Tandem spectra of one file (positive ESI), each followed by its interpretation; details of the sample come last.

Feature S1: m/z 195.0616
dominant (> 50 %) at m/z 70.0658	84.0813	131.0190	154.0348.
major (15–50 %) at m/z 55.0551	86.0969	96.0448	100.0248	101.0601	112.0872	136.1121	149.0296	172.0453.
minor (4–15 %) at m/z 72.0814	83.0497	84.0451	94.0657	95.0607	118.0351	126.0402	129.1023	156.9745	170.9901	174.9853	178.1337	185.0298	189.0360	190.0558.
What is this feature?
By mass alone: 101.0601 C5H9O2+, 83.0497 C5H7O+. No confident formula. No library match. Retention time: 0.3 min.

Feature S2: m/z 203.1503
dominant (> 50 %) at m/z 70.0658 [C4H8N+]	84.0813 [C5H10N+]	116.0708 [C5H10NO2+ (loss of C3H9N3)]	131.0190	157.0346	175.0451	203.1511 [precursor].
major (15–50 %) at m/z 71.0610 [C3H7N2+]	72.0814 [C4H10N+]	88.0874 [C3H10N3+]	100.0761 [C5H10NO+]	103.0243	123.0792 [C6H9N3+•]	129.1023 [C6H13N2O+ (loss of C2H6N2O)]	130.0864 [C6H12NO2+ (loss of C2H7N3)]	149.0295	158.1288 [C7H16N3O+ (loss of CH3NO)]	172.1079 [C7H14N3O2+ (loss of CH5N)]	177.0242	185.0289	193.0557.
minor (4–15 %) at m/z 84.0449 [C4H6NO+]	114.0916 [C6H12NO+ (loss of C2H7N3O)]	115.0869 [C5H11N2O+ (loss of C3H8N2O)]	121.0348	133.0972 [C5H13N2O2+ (loss of C3H6N2)]	140.1070	158.0358.
Annotation?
Ion C8H19N4O2+, likely [M+H]+ of C8H18N4O2; structure open. Class: Carboxylic acids and derivatives. Retention time: 0.3 min.
Ranked candidates for C8H18N4O2 [M+H]+: Symmetric dimethylarginine, CN=C(NC)NCCCC(N)C(=O)O 0.34; other 0.66

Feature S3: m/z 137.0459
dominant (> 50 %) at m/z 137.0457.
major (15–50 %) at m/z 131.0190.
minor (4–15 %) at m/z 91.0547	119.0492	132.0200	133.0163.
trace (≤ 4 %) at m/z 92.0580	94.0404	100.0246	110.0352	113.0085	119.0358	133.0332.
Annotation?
Ion C5H5N4O+, likely [M+H]+ of C5H4N4O; structure open. Retention time: 0.3 min.

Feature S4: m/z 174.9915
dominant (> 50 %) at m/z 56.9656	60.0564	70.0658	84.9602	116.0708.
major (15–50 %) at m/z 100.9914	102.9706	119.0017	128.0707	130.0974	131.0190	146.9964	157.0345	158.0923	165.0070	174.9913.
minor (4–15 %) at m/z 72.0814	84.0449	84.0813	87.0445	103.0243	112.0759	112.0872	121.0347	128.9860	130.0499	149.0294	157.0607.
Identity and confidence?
Reads as calcium adduct ion (CaC4H7O5+). Retention time: 0.3 min.

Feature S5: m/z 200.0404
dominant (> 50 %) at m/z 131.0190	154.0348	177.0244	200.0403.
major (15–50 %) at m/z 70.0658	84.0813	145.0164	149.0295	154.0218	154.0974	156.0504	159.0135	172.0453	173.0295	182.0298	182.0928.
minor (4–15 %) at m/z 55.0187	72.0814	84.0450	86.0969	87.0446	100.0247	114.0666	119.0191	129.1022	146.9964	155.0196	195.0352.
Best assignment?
Mass differences fit H2O to 182.0298, HCN to 173.0295, CO to 172.0453, CH2O2 to 154.0348. By mass alone: 55.0187 C3H3O+. No confident formula. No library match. Retention time: 0.3 min.

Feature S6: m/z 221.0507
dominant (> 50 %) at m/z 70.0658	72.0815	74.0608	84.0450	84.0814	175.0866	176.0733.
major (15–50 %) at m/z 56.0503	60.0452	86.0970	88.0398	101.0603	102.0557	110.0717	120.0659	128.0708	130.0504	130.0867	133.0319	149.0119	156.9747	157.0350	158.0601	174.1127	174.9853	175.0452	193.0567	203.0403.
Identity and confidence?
Mass differences fit H2O to 203.0403, CO to 193.0567, CH2O2 to 175.0452, CH2O2 + H2O to 157.0350. No confident formula. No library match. Retention time: 0.3 min.

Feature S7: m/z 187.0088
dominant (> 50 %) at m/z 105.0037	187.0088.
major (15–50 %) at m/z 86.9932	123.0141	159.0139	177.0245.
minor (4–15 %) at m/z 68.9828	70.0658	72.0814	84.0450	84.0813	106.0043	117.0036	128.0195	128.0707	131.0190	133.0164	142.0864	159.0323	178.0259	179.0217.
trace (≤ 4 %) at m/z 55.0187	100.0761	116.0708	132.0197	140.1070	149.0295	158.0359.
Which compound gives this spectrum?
Mass differences fit CO to 159.0139. No confident formula. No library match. Retention time: 0.3 min.

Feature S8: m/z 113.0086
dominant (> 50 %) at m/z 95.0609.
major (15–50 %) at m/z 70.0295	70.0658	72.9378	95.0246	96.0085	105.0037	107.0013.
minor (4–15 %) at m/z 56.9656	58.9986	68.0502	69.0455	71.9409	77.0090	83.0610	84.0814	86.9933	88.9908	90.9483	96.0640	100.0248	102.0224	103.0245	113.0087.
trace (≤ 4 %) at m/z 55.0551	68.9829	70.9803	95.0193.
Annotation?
Reads as magnesium adduct ion (MgC3H5O3+). Retention time: 0.4 min.

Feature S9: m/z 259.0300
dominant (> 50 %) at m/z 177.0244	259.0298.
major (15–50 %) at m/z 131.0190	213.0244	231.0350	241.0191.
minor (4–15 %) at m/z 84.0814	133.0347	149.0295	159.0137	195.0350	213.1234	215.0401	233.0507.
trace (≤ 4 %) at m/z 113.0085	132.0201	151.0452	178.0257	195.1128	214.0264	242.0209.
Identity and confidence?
Mass differences fit H2O to 241.0191, CO to 231.0350, CO2 to 215.0401, CH2O2 to 213.0244. Ranked ion formulas (unconfirmed): C10H12ClN2O2S+ (score 0.86, explains 66%); C9H12N2O3PS+ (score 0.14, explains 66%). Top candidate: [M+H]+ of C10H11ClN2O2S. Assuming C10H12ClN2O2S+: peaks explained: 241.0191 C10H10ClN2OS+, 231.0350 C9H12ClN2OS+, 215.0401 C9H12ClN2S+, 213.0244 C9H10ClN2S+, 177.0244 C6H10ClN2S+, 84.0814 C5H10N+. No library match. Retention time: 0.4 min.

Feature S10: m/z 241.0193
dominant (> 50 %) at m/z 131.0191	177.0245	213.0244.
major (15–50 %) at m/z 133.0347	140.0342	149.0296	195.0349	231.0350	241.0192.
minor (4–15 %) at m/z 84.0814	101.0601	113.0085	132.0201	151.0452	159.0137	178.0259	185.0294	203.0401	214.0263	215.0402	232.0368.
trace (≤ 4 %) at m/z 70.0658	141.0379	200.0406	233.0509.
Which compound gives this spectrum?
Mass differences fit CO to 213.0244. No confident formula. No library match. Retention time: 0.4 min.

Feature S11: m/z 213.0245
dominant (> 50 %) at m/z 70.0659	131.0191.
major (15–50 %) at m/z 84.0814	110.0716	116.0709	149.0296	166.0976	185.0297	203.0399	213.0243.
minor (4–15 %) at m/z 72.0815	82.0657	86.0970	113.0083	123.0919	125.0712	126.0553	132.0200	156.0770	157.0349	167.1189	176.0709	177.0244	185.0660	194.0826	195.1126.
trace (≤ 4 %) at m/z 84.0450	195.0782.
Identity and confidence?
Mass differences fit CO to 185.0297. No confident formula. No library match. Retention time: 0.4 min.

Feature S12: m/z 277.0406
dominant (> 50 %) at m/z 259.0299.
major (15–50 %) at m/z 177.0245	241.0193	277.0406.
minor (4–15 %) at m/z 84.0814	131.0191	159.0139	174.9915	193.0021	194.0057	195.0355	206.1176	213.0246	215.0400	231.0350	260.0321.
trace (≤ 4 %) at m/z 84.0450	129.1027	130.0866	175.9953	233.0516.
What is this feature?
Mass differences fit H2O to 259.0299, 2 H2O to 241.0193, CH2O2 + H2O to 213.0246. Ranked ion formulas (unconfirmed): C10H14ClN2O3S+ (score 0.12, explains 76%); C9H14N2O4PS+ (score 0.12, explains 75%). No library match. Retention time: 0.4 min.

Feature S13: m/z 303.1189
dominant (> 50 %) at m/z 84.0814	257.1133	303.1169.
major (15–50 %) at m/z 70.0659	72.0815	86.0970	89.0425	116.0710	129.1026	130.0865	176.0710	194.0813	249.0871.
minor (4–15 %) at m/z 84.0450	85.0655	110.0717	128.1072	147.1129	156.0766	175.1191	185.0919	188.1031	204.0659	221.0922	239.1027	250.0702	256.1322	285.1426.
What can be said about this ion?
Mass differences fit CH2O2 to 257.1133, 3 H2O to 249.0871, CH2O2 + H2O to 239.1027. Ranked ion formulas (unconfirmed): C12H19N2O7+ (score 0.86, explains 77%). Top candidate: [M+H]+ of C12H18N2O7. Assuming C12H19N2O7+: assigned ions: 257.1133 C11H17N2O5+, 249.0871 C12H13N2O4+, 239.1027 C11H15N2O4+, 221.0922 C11H13N2O3+, 204.0659 C11H10NO3+, 194.0813 C10H12NO3+, 185.0919 C8H13N2O3+, 176.0710 C10H10NO2+, 147.1129 C6H15N2O2+, 130.0865 C6H12NO2+, 129.1026 C6H13N2O+, 128.1072 C7H14NO+, 116.0710 C5H10NO2+, 86.0970 C5H12N+, 85.0655 C5H9O+, 84.0814 C5H10N+, 84.0450 C4H6NO+, 72.0815 C4H10N+, 70.0659 C4H8N+. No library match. Retention time: 0.4 min.

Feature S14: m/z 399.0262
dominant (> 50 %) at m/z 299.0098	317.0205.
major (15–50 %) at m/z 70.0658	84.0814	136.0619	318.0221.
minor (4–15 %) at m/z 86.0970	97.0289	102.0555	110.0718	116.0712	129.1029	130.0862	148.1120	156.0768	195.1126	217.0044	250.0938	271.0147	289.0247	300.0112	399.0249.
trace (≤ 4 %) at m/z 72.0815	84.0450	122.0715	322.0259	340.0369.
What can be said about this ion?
By mass alone: 156.0768 C6H10N3O2+, 148.1120 C10H14N+, 129.1029 C6H13N2O+, 116.0712 C5H10NO2+, 102.0555 C4H8NO2+, 97.0289 C5H5O2+, 86.0970 C5H12N+, 84.0814 C5H10N+, 70.0658 C4H8N+. No confident formula. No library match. Retention time: 0.4 min.

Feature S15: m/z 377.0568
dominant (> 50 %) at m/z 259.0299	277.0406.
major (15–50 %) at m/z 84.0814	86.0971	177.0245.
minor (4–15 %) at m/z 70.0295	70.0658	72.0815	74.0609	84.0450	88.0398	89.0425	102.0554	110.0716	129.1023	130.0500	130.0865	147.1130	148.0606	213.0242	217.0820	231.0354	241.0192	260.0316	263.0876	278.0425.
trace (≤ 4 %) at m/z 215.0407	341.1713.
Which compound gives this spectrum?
By mass alone: 147.1130 C6H15N2O2+, 130.0865 C6H12NO2+, 130.0500 C5H8NO3+, 110.0716 C5H8N3+, 102.0554 C4H8NO2+, 86.0971 C5H12N+, 84.0814 C5H10N+, 84.0450 C4H6NO+, 72.0815 C4H10N+, 70.0658 C4H8N+. No confident formula. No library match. Retention time: 0.4 min.

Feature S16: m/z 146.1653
dominant (> 50 %) at m/z 72.0815 [C4H10N+ (*CCCCN)]	84.0814	100.1126 [C6H14N+ (loss of CH6N2)].
major (15–50 %) at m/z 87.0446	112.1124	119.0494	130.0864.
minor (4–15 %) at m/z 58.0659 [C3H8N+ (loss of C4H12N2)]	60.0816 [C3H10N+ (loss of C4H10N2)]	75.0924 [C3H11N2+ (loss of C4H9N)]	84.0450	91.0548	129.1388 [C7H17N2+ (loss of NH3)]	130.0500	146.1650 [precursor].
trace (≤ 4 %) at m/z 128.1071.
What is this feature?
Likely spermidine, NCCCCNCCCN (C7H19N3, [M+H]+). Class: Organonitrogen compounds. Retention time: 0.4 min.
Ranked candidates for C7H19N3 [M+H]+: spermidine, NCCCCNCCCN 0.88; other 0.12

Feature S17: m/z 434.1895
dominant (> 50 %) at m/z 434.1891 [precursor].
major (15–50 %) at m/z 72.0815 [C4H10N+]	169.0973 [C8H13N2O2+]	201.0694.
minor (4–15 %) at m/z 70.0659 [C4H8N+]	84.0814 [C5H10N+]	112.1124 [C7H14N+]	127.0868 [C6H11N2O+]	183.1129 [C9H15N2O2+]	257.1975 [C12H25N4O2+]	272.1425 [C12H22N3O2S+]	306.1296 [C12H24N3O2S2+]	323.1571 [C12H27N4O2S2+]	392.1791 [C15H30N5O3S2+ (loss of C2H2O)]	416.1790 [C17H30N5O3S2+ (loss of H2O)].
trace (≤ 4 %) at m/z 86.0970 [C5H12N+]	110.0715 [C5H8N3+]	112.0396 [C5H6NO2+]	129.1025 [C6H13N2O+]	130.0864 [C6H12NO2+]	151.0866 [C8H11N2O+]	159.0586 [C6H11N2OS+]	235.0573	240.1709 [C12H22N3O2+]	252.0830 [C8H18N3O2S2+]	266.0994 [C9H20N3O2S2+]	304.1143 [C12H22N3O2S2+]	374.1690 [C15H28N5O2S2+ (loss of C2H4O2)].
Best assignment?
Ion C17H32N5O4S2+, likely [M+H]+ of C17H31N5O4S2; structure open. Class: Carboxylic acids and derivatives. Retention time: 0.4 min.

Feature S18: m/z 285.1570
dominant (> 50 %) at m/z 180.1133 [C9H14N3O+]	285.1560 [precursor].
major (15–50 %) at m/z 70.0659 [C4H8N+]	84.0814 [C5H10N+]	110.0717 [C5H8N3+]	116.0709 [C5H10NO2+]	122.0715 [C6H8N3+]	243.1453 [C10H19N4O3+ (loss of C2H2O)].
minor (4–15 %) at m/z 58.0660 [C3H8N+]	72.0815 [C4H10N+]	84.0450 [C4H6NO+]	86.0971 [C5H12N+]	101.0600 [C5H9O2+]	112.0759	128.0819 [C5H10N3O+]	129.1025 [C6H13N2O+]	130.0866 [C6H12NO2+]	139.0868 [C7H11N2O+]	152.1189 [C8H14N3+]	156.0586	156.0770 [C6H10N3O2+]	158.0813 [C7H12NO3+]	182.1293 [C9H16N3O+]	185.0924 [C8H13N2O3+]	198.1240 [C9H16N3O2+ (loss of C3H5NO2)]	239.1767	240.1341 [C11H18N3O3+ (loss of CH3NO)]	267.1440.
Identity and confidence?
Ion C12H21N4O4+, likely [M+H]+ of C12H20N4O4; structure open. Class: Carboxylic acids and derivatives. Retention time: 0.4 min.
Ranked candidates for C12H20N4O4 [M+H]+: CC(=O)NC(CCCN=C1NC(=O)C(C)N1C)C(=O)O (in silico) 0.13; other 0.87

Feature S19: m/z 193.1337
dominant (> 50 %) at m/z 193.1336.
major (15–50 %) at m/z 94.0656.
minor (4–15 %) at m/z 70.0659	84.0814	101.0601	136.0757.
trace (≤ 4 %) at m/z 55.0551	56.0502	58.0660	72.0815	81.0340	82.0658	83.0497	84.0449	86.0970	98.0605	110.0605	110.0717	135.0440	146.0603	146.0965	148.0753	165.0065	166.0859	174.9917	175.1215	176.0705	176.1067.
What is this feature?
By mass alone: 146.0965 C10H12N+, 98.0605 C5H8NO+, 94.0656 C6H8N+, 86.0970 C5H12N+, 84.0814 C5H10N+, 84.0449 C4H6NO+, 83.0497 C5H7O+, 82.0658 C5H8N+, 72.0815 C4H10N+, 70.0659 C4H8N+, 58.0660 C3H8N+, 56.0502 C3H6N+, 55.0551 C4H7+. No confident formula. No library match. Retention time: 0.4 min.

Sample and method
Species: Rattus norvegicus
MS platform: Q Exactive
Run details: strain: Sprague Dawley; extract: methanol-water methanol-water (1:1); treatment: prebiotic diet (GOS and polydextrose); material: feces; method: C18 reverse phase, positive mode, Q Exactive; latitude and longitude as deposited: 42.06 N, 87.67 W; time: time point 1
Study: ONR Primary - Stool and Plasma
